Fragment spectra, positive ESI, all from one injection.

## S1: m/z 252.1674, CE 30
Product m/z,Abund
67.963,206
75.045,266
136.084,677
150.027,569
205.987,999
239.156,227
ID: Composition C15H23O3+; not identified further. The selected precursor is its M+1 isotope peak. The spectrum may be mixed. RT 4.6 min.

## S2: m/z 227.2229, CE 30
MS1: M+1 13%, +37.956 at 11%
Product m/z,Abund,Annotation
62.983,543,
82.066,225,C5H8N+
84.081,999,C5H10N+
92.104,91,
96.081,112,C6H10N+
99.092,138,C5H11N2+
107.050,100,
121.101,76,C9H13+
127.123,588,C7H15N2+
129.138,154,C7H17N2+
139.123,275,C8H15N2+
143.154,248,C8H19N2+
149.023,106,
227.223,354,precursor
ID: C12H27N4+; most likely C12H26N4 as [M+H]+. No structure assigned. (p = 0.88). RT 4.9 min.
Ranked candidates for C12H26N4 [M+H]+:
  1,5,9,13-tetrazacyclohexadec-13-ene, C1=NCCCNCCCNCCCNCC1 0.11
  1,4,8,11-tetrazabicyclo[6.6.2]hexadecane, C1CNCCN2CCCNCCN(C1)CC2 0.08
  1,5,8,12-tetrazabicyclo[10.2.2]hexadecane, C1CNCCNCCCN2CCN(C1)CC2 0.04
  not listed 0.77

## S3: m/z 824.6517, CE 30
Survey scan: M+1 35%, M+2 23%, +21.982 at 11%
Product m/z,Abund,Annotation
92.104,269,
168.115,232,
184.073,999,C5H15NO4P+
352.018,219,
ID: C48H91NO7P+; most likely C48H90NO7P as [M+H]+. No structure assigned. Class: Glycerophospholipids. (p = 0.81). RT 3.2 min.

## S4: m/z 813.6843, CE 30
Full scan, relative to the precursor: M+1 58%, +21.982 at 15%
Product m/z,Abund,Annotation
86.956,63,
92.103,169,
138.150,69,
184.073,999,C5H15NO4P+
ID: Likely the lipid SM 42:2;O2 (C47H93N2O6P, [M+H]+). (p = 0.86). RT 3.3 min.

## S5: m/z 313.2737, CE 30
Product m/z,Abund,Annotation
52.894,172,
67.068,190,
85.102,182,C6H13+
91.055,999,C7H7+
109.102,214,C8H13+
188.073,221,
ID: Ion formula probably C19H37O3+. (p = 0.85) The spectrum may be mixed. RT 3.3 min.

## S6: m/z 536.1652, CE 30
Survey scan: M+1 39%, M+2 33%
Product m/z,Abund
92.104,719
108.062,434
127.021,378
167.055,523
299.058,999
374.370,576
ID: Likely siloxane background ion. A better scan would help confirm this. (p = 0.93). RT 3.8 min.

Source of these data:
Organism or sample type: Homo sapiens
Mass spectrometer: Thermo Q Exactive Orbitrap
Method: lipidomics, positive mode
Material: cultured CD34+-derived reticulocytes
Extract: MeOH:MeCN:H2O (5:3:2)
Project: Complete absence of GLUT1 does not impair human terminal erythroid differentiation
